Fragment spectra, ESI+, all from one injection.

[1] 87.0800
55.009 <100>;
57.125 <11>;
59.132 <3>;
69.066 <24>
Ion formula probably C5H11O+. Some main peaks are unassigned, so the spectrum may be mixed. RT = 709 s

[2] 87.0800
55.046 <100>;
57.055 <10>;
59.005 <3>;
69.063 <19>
Composition C5H11O+; not identified further. This scan alone may not settle the call. Some main peaks are unassigned, so the spectrum may be mixed. RT = 711 s

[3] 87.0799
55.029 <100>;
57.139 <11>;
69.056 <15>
Ion formula probably C5H11O+. Some main peaks are unassigned, so the spectrum may be mixed. RT = 712 s

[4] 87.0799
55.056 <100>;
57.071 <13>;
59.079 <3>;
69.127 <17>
Ion formula probably C5H11O+. Some main peaks are unassigned, so the spectrum may be mixed. RT = 715 s

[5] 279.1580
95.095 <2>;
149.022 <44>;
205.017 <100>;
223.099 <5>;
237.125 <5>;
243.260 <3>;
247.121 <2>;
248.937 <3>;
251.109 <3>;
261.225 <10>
Composition C16H23O4+; not identified further. This scan alone may not settle the call. Some main peaks are unassigned, so the spectrum may be mixed. RT = 715 s

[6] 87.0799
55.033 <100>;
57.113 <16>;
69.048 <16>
Ion formula probably C5H11O+. This scan alone may not settle the call. Some main peaks are unassigned, so the spectrum may be mixed. RT = 716 s

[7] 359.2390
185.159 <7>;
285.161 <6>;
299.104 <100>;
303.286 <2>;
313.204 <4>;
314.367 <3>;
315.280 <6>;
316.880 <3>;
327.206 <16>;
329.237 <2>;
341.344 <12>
Likely siloxane background ion. This scan alone may not settle the call. RT = 717 s

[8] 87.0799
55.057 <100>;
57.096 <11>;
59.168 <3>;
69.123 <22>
Composition C5H11O+; not identified further. This scan alone may not settle the call. Some main peaks are unassigned, so the spectrum may be mixed. RT = 718 s

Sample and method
Sample origin: Homo sapiens
MS platform: LTQ Orbitrap Velos (Thermo Scientific)
Material: maternal plasma
Title: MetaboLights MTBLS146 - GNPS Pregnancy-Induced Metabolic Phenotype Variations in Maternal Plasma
